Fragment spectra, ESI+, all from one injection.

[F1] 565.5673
# strong (33-100%)
282.279 [C18H36NO+], 286.217, 310.311 [C20H40NO+], 400.285
# medium (8-33%)
281.295 [C18H37N2+], 283.283, 287.220, 299.306 [C18H39N2O+], 309.327 [C20H41N2+], 311.314, 327.337 [C20H43N2O+], 401.288
# weak (0-8%)
81.070, 83.086, 95.086, 131.071, 217.146, 228.138, 230.154, 242.154, 258.185, 270.186, 300.309, 328.341, 384.254, 428.317, 550.391, 565.567 [precursor]
Call: Likely formula C36H72N2O2 ([M+H]+, ion C36H73N2O2+). tR 6.0 min.
Structure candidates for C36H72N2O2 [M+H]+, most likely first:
- N-[2-(hexadecanoylamino)ethyl]octadecanamide, CCCCCCCCCCCCCCCCCC(=O)NCCNC(=O)CCCCCCCCCCCCCCC, p=0.34
- N-[4-(hexadecanoylamino)butyl]hexadecanamide, CCCCCCCCCCCCCCCC(=O)NCCCCNC(=O)CCCCCCCCCCCCCCC, p=0.16
- other, p=0.50

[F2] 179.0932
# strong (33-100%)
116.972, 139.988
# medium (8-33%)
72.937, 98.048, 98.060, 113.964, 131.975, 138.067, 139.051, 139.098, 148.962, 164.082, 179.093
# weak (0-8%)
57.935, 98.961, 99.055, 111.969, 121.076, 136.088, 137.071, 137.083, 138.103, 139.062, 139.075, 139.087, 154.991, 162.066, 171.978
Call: Tentative composition C8H11N4O+. The call may need more than this one scan. Much of the strong signal is not assigned to this ion. tR 6.0 min.

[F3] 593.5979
# strong (33-100%)
310.311 [C20H40NO+]
# medium (8-33%)
309.327 [C20H41N2+], 311.314, 327.337 [C20H43N2O+]
# weak (0-8%)
57.070, 71.086, 81.070, 89.060, 95.086, 133.086, 154.050, 282.279, 328.341, 593.599 [precursor]
Call: Likely CCCCCCCCCCCCCCCCCC(=O)NCCNC(=O)CCCCCCCCCCCCCCCCC or a close isomer (C38H76N2O2, [M+H]+). Likely class: Fatty Acyls. tR 6.0 min.
Structure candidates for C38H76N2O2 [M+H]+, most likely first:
- CCCCCCCCCCCCCCCCCC(=O)NCCNC(=O)CCCCCCCCCCCCCCCCC, p=0.74
- other, p=0.26

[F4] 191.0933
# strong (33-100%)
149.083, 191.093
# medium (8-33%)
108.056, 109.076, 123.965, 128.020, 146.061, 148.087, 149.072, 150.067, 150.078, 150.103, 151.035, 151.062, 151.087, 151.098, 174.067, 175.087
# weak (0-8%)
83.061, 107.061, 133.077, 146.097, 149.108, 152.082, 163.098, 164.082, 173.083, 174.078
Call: Mass differences fit NH3 to 174.067, CO to 163.098, C2H2O to 149.083, HNCO to 148.087. Fragments with one fitting formula: 173.083 C9H9N4+, 163.098 C8H11N4+, 151.098 C7H11N4+, 151.062 C6H7N4O+, 150.078 C6H8N5+, 149.083 C7H9N4+, 148.087 C8H10N3+, 146.097 C10H12N+, 133.077 C8H9N2+, 109.076 C6H9N2+, 108.056 C5H6N3+, 107.061 C6H7N2+, 83.061 C4H7N2+. tR 6.1 min.

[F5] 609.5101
# strong (33-100%)
67.055 [C5H7+], 81.070 [C6H9+], 95.086 [C7H11+], 109.101 [C8H13+], 121.102 [C9H13+], 261.221 [C18H29O+], 279.232 [C18H31O2+], 282.279, 310.311
# medium (8-33%)
69.070 [C5H9+], 83.086 [C6H11+], 93.070 [C7H9+], 97.101 [C7H13+], 105.070 [C8H9+], 107.086 [C8H11+], 123.117 [C9H15+], 131.086 [C10H11+], 133.102 [C10H13+], 135.117 [C10H15+], 137.133 [C10H17+], 147.117 [C11H15+], 149.133 [C11H17+], 161.133 [C12H17+], 165.128 [C11H17O+], 179.144 [C12H19O+], 243.211 [C18H27+], 281.295, 309.327
Call: Tentative composition C37H69O6+. tR 6.1 min.

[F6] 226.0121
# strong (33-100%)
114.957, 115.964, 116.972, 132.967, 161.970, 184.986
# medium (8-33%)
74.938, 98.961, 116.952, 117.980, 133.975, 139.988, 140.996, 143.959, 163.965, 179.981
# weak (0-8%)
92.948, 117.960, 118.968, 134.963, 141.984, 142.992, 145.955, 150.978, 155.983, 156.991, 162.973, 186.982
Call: Likely inorganic or metal-containing ion. tR 6.1 min.

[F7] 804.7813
# strong (33-100%)
264.269 [C18H34N+], 292.300 [C20H38N+]
# medium (8-33%)
184.074 [C9H12O4+•], 252.269 [C17H34N+], 265.272, 282.280 [C18H36NO+], 293.304
# weak (0-8%)
56.050, 57.070, 59.050, 67.055 [C5H7+], 69.070, 79.055, 81.070 [C6H9+], 82.065 [C5H8N+], 83.086 [C6H11+], 86.097, 93.070, 95.086 [C7H11+], 97.101, 107.086, 109.101, 121.102 [C9H13+], 236.237 [C16H30N+], 250.253 [C17H32N+], 280.300 [C19H38N+], 310.311 [C20H40NO+], 322.238
Call: Likely formula C52H101NO4 ([M+H]+, ion C52H102NO4+). tR 6.1 min.

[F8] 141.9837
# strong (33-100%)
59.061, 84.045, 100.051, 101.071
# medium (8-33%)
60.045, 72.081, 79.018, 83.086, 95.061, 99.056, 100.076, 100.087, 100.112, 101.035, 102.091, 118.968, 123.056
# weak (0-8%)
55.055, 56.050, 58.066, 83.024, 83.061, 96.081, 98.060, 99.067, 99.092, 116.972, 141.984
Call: Fragments with one fitting formula: 79.018 C5H3O+. tR 6.1 min.

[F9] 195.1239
# strong (33-100%)
89.060, 126.067 [C5H8N3O+ (C4H7N lost)], 136.088 [C7H10N3+ (C2H5NO lost)], 150.103 [C8H12N3+ (CH3NO lost)], 153.077 [C6H9N4O+ (C3H6 lost)]
# medium (8-33%)
82.053, 109.076 [C6H9N2+ (C3H6N2O lost)], 110.072 [C5H8N3+ (C4H7NO lost)], 112.051 [C4H6N3O+ (C5H9N lost)], 112.087 [C5H10N3+ (C4H5NO lost)], 113.964, 123.079 [C6H9N3+•], 131.975, 133.086, 135.045, 136.051 [C6H6N3O+ (C3H9N lost)], 137.071 [C7H9N2O+ (C2H6N2 lost)], 140.082 [C6H10N3O+ (C3H5N lost)], 148.977, 152.082 [C7H10N3O+ (C2H5N lost)], 153.066, 153.114 [C7H13N4+ (C2H2O lost)], 154.062, 154.073, 154.098 [C7H12N3O+ (C2H3N lost)], 155.082, 178.098 [C9H12N3O+ (NH3 lost)], 195.124 [precursor]
Call: Tentative composition C9H15N4O+. This ion alone may not settle the call. tR 6.1 min.

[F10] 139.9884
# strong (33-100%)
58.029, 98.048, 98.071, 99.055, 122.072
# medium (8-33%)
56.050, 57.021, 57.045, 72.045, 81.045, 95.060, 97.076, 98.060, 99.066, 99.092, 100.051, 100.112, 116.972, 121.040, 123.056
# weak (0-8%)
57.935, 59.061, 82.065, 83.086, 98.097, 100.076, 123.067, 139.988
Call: Not annotated. tR 6.1 min.

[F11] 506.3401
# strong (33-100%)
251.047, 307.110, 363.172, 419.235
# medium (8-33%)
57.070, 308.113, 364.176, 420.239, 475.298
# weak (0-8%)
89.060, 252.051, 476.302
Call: Tentative formulas, best first: C29H49NO4P+, score 0.17. Mass differences fit CH5N to 475.298. Fragments with one fitting formula: 57.070 C4H9+. tR 6.1 min.

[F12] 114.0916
# strong (33-100%)
83.061, 114.092 [precursor]
# medium (8-33%)
59.037, 70.065 [C4H8N+ (C2H4O lost)], 72.045 [C3H6NO+ (C3H6 lost)], 72.081 [C4H10N+ (C2H2O lost)], 74.060 [C3H8NO+ (C3H4 lost)], 74.097, 86.060 [C4H8NO+ (C2H4 lost)], 96.045
# weak (0-8%)
54.034 [C3H4N+ (C3H8O lost)], 55.055 [C4H7+ (C2H5NO lost)], 56.050 [C3H6N+ (C3H6O lost)], 58.066 [C3H8N+ (C3H4O lost)], 59.061, 60.045 [C2H6NO+ (C4H6 lost)], 68.050 [C4H6N+ (C2H6O lost)], 69.034, 69.070 [C5H9+ (CH3NO lost)], 71.029, 73.076, 74.048, 79.054 [C6H7+ (H2O + NH3 lost)], 83.086, 84.064, 86.071, 96.081 [C6H10N+ (H2O lost)], 98.060 [C5H8NO+ (CH4 lost)]
Call: Likely formula C6H11NO ([M+H]+, ion C6H12NO+). tR 6.1 min.
Structure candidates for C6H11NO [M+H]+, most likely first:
- Caprolactam, OC1=NCCCCC1, p=0.48
- 3-iminohexan-2-one, CCCC(=N)C(C)=O, p=0.06
- other, p=0.46

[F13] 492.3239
# strong (33-100%)
251.047 [C12H12O4P+], 307.110 [C16H20O4P+], 363.172 [C20H28O4P+], 419.235 [C24H36O4P+ (C4H11N lost)]
# medium (8-33%)
57.070 [C4H9+], 308.113, 364.176, 420.239, 475.298 [C28H44O4P+ (NH3 lost)]
# weak (0-8%)
95.086, 252.051, 253.043, 365.166, 421.234, 476.301
Call: [M+NH4]+ of C28H43O4P; best candidate, uncertain: bis(2,4-ditert-butylphenyl) hydrogen phosphate, CC(C)(C)c1ccc(OP(=O)(O)Oc2ccc(C(C)(C)C)cc2C(C)(C)C)c(C(C)(C)C)c1. Likely class: Organic phosphoric acids and derivatives. tR 6.1 min.
Structure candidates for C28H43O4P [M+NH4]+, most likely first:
- bis(2,4-ditert-butylphenyl) hydrogen phosphate, CC(C)(C)c1ccc(OP(=O)(O)Oc2ccc(C(C)(C)C)cc2C(C)(C)C)c(C(C)(C)C)c1, p=0.64
- bis(2,6-ditert-butylphenyl) hydrogen phosphate, CC(C)(C)c1cccc(C(C)(C)C)c1OP(=O)(O)Oc1c(C(C)(C)C)cccc1C(C)(C)C, p=0.04
- bis(3,5-ditert-butylphenyl) hydrogen phosphate, CC(C)(C)c1cc(OP(=O)(O)Oc2cc(C(C)(C)C)cc(C(C)(C)C)c2)cc(C(C)(C)C)c1, p=0.03
- other, p=0.29

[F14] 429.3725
# strong (33-100%)
57.070 [C4H9+], 69.070 [C5H9+], 71.086 [C5H11+], 81.070 [C6H9+], 83.086 [C6H11+], 85.029 [C4H5O2+], 95.086 [C7H11+], 97.065 [C6H9O+], 109.102 [C8H13+], 149.096 [C10H13O+], 165.091 [C10H13O2+], 167.071, 177.128 [C12H17O+], 411.363 [C29H47O+ (H2O lost)], 429.373 [precursor]
# medium (8-33%)
85.101 [C6H13+], 93.070 [C7H9+], 97.101 [C7H13+], 107.086 [C8H11+], 111.117 [C8H15+], 121.065 [C8H9O+], 121.102 [C9H13+], 123.117 [C9H15+], 133.102 [C10H13+], 135.117 [C10H15+], 151.076 [C9H11O2+], 163.112 [C11H15O+], 175.112 [C12H15O+]
Call: Tentative composition C29H49O2+. A better scan would help confirm this. tR 6.1 min.

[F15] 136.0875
# strong (33-100%)
55.042, 95.061 [C5H7N2+ (C2H3N lost)], 136.087 [precursor]
# medium (8-33%)
53.998, 54.034 [C3H4N+ (C4H6N2 lost)], 55.030 [C2H3N2+ (C5H7N lost)], 56.014, 68.050 [C4H6N+ (C3H4N2 lost)], 91.054, 94.065 [C6H8N+ (CH2N2 lost)], 96.044, 96.056 [C4H6N3+ (C3H4 lost)], 97.040, 109.076 [C6H9N2+ (HCN lost)], 110.060, 110.072 [C5H8N3+ (C2H2 lost)], 111.056, 119.061 [C7H7N2+ (NH3 lost)]
# weak (0-8%)
56.050 [C3H6N+ (C4H4N2 lost)], 67.055 [C5H7+ (C2H3N3 lost)], 69.045 [C3H5N2+ (C4H5N lost)], 81.070 [C6H9+ (CHN3 lost)], 85.040, 93.070, 94.040 [C4H4N3+ (C3H6 lost)], 95.086, 97.064, 119.036
Call: Tentative composition C7H10N3+. tR 6.2 min.

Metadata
Species: Mus musculus
Mass spectrometer: Q-Exactive
Material: feces
Genotype: Apoe knockout
Title: ApoEKO IHC mousegut
Repository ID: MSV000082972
